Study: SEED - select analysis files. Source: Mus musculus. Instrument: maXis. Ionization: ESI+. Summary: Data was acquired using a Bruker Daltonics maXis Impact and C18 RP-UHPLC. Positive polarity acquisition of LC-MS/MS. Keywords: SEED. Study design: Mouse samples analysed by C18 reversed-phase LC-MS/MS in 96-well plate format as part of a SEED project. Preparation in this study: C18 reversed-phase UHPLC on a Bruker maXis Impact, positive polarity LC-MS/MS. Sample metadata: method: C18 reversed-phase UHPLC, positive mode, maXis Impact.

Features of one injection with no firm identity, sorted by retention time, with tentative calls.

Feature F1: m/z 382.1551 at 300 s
67.0550: 2%
81.0712: 2%
121.1008: 2%
130.0644: 2%
134.0480: 3%
159.1173: 2%
182.0498: 100%
183.0523: 9%
184.0480: 5% (C5H6N5O3+)
194.0502: 19% (C7H8N5S+)
195.0531: 3%
196.0485: 2%
198.1026: 2%
224.0623: 2%
229.0760: 3%
250.1123: 84%
251.1144: 8%
252.1116: 3%
326.2275: 2%
349.1687: 2%
367.1804: 2%
380.2809: 3%
382.1583: 7% (C16H24N5O4S+ precursor)
Result: [M+H]+ of C16H23N5O4S, probably CSc1nc(NCC=C(C)C)c2ncn(C3OC(CO)C(O)C3O)c2n1.
Structure candidates for C16H23N5O4S [M+H]+, most likely first: CSc1nc(NCC=C(C)C)c2ncn(C3OC(CO)C(O)C3O)c2n1 74% | none of these 26%

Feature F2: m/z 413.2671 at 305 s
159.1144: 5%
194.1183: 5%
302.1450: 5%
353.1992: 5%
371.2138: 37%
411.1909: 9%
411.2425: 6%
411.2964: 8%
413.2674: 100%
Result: Tentative composition C24H38NaO4+. This scan alone may not settle the call.

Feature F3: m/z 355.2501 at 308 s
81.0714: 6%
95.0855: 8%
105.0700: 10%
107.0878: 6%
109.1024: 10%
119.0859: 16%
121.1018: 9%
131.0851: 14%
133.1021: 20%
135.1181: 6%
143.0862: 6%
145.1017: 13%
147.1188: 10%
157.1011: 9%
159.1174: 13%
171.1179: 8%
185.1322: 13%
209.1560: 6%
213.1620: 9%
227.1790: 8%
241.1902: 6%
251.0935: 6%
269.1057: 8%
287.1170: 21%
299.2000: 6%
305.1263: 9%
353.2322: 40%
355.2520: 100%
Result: By mass alone: 145.1017 C11H13+, 143.0862 C11H11+, 135.1181 C10H15+, 133.1021 C10H13+, 131.0851 C10H11+, 121.1018 C9H13+, 119.0859 C9H11+, 109.1024 C8H13+, 105.0700 C8H9+, 95.0855 C7H11+. Formula: undetermined. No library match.

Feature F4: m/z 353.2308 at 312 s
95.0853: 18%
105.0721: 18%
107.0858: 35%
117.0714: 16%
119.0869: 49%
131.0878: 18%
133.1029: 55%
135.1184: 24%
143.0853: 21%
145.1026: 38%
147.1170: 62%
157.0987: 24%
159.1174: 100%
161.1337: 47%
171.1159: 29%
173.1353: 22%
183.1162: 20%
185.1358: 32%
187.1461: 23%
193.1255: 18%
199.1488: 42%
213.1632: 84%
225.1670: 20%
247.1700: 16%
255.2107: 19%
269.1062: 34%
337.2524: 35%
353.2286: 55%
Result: By mass alone: 161.1337 C12H17+, 159.1174 C12H15+, 147.1170 C11H15+, 145.1026 C11H13+, 143.0853 C11H11+, 119.0869 C9H11+, 107.0858 C8H11+, 95.0853 C7H11+. Formula: undetermined. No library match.

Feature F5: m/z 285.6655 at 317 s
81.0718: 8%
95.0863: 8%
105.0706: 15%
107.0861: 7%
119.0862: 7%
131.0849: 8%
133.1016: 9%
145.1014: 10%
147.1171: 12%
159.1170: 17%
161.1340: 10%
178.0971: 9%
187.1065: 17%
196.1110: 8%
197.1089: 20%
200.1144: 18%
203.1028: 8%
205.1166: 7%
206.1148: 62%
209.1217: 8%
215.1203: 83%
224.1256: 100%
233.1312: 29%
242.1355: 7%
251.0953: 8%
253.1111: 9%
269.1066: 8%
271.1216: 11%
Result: Formula: undetermined. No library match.

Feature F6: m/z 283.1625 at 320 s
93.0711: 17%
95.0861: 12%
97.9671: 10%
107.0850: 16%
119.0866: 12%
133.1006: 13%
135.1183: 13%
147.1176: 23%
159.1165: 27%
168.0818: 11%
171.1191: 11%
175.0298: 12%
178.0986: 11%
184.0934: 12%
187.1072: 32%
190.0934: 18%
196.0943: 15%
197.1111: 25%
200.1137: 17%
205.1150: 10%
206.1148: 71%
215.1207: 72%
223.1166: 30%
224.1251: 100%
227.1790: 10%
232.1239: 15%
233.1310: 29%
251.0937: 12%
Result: Losses from the precursor: C6H6 to 205.1150. By mass alone: 95.0861 C7H11+. Formula: undetermined. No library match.

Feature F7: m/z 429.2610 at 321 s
95.0855: 4% (C7H11+)
105.0715: 3%
107.0866: 5% (C8H11+)
133.0978: 4%
145.1001: 7%
147.1172: 5% (C11H15+)
149.1316: 4%
159.1167: 10% (C12H15+)
161.1336: 6% (C12H17+)
173.1362: 3%
175.1164: 3%
181.1210: 3% (C9H18NaO2+)
185.1328: 5% (C14H17+)
189.1255: 3% (C11H18NaO+)
199.1478: 5% (C15H19+)
213.1646: 4% (C16H21+)
335.2308: 3%
337.2472: 3%
343.2650: 3% (C23H35O2+ (CH3NaO3 lost))
353.2467: 5% (C22H34NaO2+ (C2H4O3 lost))
354.2489: 3%
355.2625: 16% (C22H36NaO2+ (C2H2O3 lost))
356.2676: 7%
371.2546: 4%
409.2081: 3%
411.2240: 4%
427.2468: 32%
429.2618: 100% (C24H38NaO5+ precursor)
Result: Ion C24H38NaO5+, likely [M+Na]+ of C24H38O5; structure open.

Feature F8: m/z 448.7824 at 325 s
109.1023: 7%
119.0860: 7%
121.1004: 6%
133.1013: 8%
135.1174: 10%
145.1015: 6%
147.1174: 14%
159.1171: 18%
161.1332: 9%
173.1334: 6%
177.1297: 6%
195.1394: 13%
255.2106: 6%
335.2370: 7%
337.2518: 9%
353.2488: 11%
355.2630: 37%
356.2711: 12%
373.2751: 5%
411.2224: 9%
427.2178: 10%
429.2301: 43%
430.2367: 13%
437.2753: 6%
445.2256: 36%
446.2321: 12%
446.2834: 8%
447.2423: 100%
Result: By mass alone: 173.1334 C13H17+, 161.1332 C12H17+, 159.1171 C12H15+, 147.1174 C11H15+, 145.1015 C11H13+, 135.1174 C10H15+, 133.1013 C10H13+, 119.0860 C9H11+, 109.1023 C8H13+. Formula: undetermined. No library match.

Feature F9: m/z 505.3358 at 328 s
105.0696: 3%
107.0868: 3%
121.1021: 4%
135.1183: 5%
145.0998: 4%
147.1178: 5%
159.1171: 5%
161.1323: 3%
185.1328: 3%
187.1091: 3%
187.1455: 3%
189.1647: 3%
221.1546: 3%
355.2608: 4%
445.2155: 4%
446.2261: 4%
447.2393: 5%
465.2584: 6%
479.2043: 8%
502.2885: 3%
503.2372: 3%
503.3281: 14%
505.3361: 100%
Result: By mass alone: 161.1323 C12H17+, 159.1171 C12H15+, 147.1178 C11H15+, 135.1183 C10H15+, 121.1021 C9H13+, 107.0868 C8H11+, 105.0696 C8H9+. Formula: undetermined. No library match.

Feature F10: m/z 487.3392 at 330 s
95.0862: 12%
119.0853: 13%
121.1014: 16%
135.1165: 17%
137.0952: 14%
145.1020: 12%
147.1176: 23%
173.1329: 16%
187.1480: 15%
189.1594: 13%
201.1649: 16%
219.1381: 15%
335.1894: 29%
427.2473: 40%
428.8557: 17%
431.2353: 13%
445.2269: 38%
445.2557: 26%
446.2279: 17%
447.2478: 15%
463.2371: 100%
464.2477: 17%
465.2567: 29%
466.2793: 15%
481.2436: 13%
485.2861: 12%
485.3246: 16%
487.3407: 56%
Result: By mass alone: 173.1329 C13H17+, 147.1176 C11H15+, 145.1020 C11H13+, 135.1165 C10H15+, 121.1014 C9H13+, 119.0853 C9H11+, 95.0862 C7H11+. Formula: undetermined. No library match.

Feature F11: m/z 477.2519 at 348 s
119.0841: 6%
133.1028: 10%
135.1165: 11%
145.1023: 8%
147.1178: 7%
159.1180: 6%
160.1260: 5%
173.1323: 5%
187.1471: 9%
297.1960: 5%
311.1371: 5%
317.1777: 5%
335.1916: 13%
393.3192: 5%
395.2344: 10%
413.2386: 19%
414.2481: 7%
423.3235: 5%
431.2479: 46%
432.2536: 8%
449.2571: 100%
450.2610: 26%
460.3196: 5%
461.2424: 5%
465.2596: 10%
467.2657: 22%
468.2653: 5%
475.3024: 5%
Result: Losses from the precursor: CO to 449.2571, CH2O2 to 431.2479, CH2O2 + H2O to 413.2386. By mass alone: 159.1180 C12H15+, 147.1178 C11H15+, 145.1023 C11H13+, 135.1165 C10H15+. Formula: undetermined. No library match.

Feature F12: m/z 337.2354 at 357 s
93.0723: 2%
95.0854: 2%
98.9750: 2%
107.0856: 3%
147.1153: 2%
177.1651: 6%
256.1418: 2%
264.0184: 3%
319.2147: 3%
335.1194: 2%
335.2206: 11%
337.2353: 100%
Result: Tentative composition C18H34NaO4+.

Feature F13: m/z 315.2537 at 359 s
67.0560: 19%
79.0557: 21%
81.0713: 73%
83.0864: 12% (C6H11+)
91.0552: 13% (C7H7+)
93.0710: 36% (C7H9+)
95.0863: 100% (C7H11+)
97.0653: 14% (C6H9O+)
97.1014: 8% (C7H13+)
105.0698: 15% (C8H9+)
107.0859: 33% (C8H11+)
109.1016: 67% (C8H13+)
119.0864: 28% (C9H11+)
121.1016: 35% (C9H13+)
123.1176: 24% (C9H15+)
131.0858: 16% (C10H11+)
133.1016: 26% (C10H13+)
135.1170: 33% (C10H15+)
145.1016: 17% (C11H13+)
147.1175: 23% (C11H15+)
149.1333: 17% (C11H17+)
155.1071: 23% (C9H15O2+)
159.1170: 14% (C12H15+)
161.1327: 24% (C12H17+)
163.1476: 9%
173.1284: 12%
261.2215: 21% (C18H29O+ (3 H2O lost))
279.2316: 18% (C18H31O2+ (2 H2O lost))
Result: Ion C18H35O4+, likely [M+H]+ of C18H34O4; structure open.
Structure candidates for C18H34O4 [M+H]+, most likely first: 18-hydroxy-(9,10)-epoxy-octadecanoate, O=C(O)CCCCCCCC1OC1CCCCCCCCO 11% | none of these 89%

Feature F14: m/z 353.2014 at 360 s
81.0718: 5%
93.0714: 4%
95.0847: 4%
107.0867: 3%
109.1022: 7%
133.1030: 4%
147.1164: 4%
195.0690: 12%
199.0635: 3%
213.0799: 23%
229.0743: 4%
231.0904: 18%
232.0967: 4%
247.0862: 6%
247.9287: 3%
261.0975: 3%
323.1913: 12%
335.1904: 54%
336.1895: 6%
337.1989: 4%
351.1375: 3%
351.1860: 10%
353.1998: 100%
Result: Losses from the precursor: H2O to 335.1904, CH2O to 323.1913. By mass alone: 109.1022 C8H13+, 107.0867 C8H11+. Formula: undetermined. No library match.

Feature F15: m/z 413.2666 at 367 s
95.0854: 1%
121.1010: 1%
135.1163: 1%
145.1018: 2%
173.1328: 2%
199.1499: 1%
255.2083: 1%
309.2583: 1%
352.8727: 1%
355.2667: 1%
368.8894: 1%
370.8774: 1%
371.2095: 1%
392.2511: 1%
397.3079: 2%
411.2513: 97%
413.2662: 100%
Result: Tentative composition C24H38NaO4+. This scan alone may not settle the call.

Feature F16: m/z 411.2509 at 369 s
119.0875: 1%
121.1014: 1% (C9H13+)
133.1019: 2% (C10H13+)
145.1016: 2% (C11H13+)
147.1188: 1%
149.1332: 1% (C11H17+)
159.1150: 2%
161.1331: 2% (C12H17+)
163.1463: 1%
173.1342: 1% (C13H17+)
199.1482: 1% (C15H19+)
201.1654: 1% (C15H21+)
213.1644: 1% (C16H21+)
215.1805: 1% (C16H23+)
227.1820: 1%
245.1567: 1%
309.2604: 3% (C23H33+)
310.2585: 1%
325.2519: 1% (C21H34NaO+ (C3H2O3 lost))
326.2548: 1%
337.2479: 1%
355.2637: 4%
356.2670: 2%
370.8801: 1%
400.2504: 1%
409.2061: 1%
409.2538: 2%
411.2514: 100% (C24H36NaO4+ precursor)
Result: Ion C24H36NaO4+, likely [M+Na]+ of C24H36O4; structure open.
Structure candidates for C24H36O4 [M+Na]+, most likely first: 3,12-Diketocholanic acid, CC(CCC(=O)O)C1CCC2C3CCC4CC(=O)CCC4(C)C3CC(=O)C12C 46% | 7,12-Dioxo-5beta-cholan-24-oic acid, CC(CCC(=O)O)C1CCC2C3C(=O)CC4CCCCC4(C)C3CC(=O)C12C 4% | none of these 50%

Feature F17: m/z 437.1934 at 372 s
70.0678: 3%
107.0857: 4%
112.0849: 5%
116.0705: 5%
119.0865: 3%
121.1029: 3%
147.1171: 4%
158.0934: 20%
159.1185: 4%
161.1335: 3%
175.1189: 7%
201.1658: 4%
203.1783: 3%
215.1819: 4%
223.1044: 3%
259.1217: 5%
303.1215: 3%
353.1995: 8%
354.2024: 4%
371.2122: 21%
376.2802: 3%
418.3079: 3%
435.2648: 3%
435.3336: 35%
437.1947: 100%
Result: Tentative composition C24H30NaO6+. This scan alone may not settle the call.

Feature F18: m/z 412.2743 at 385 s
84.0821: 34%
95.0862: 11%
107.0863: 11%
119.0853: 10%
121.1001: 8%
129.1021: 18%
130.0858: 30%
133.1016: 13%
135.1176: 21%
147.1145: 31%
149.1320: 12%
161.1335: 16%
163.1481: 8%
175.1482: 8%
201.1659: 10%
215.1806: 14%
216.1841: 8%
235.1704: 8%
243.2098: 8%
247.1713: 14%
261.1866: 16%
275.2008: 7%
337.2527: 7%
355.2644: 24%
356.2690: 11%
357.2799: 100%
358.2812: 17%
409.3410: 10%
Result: By mass alone: 163.1481 C12H19+, 161.1335 C12H17+, 135.1176 C10H15+, 133.1016 C10H13+, 119.0853 C9H11+, 107.0863 C8H11+, 95.0862 C7H11+, 84.0821 C5H10N+. Formula: undetermined. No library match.

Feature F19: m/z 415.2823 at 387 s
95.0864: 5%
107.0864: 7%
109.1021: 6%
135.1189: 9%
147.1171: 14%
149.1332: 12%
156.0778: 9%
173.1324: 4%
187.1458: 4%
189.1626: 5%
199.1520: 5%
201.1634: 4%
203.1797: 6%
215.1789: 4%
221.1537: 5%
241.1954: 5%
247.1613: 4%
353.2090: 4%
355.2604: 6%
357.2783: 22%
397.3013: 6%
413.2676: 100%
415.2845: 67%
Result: Composition C24H40NaO4+; not identified further.
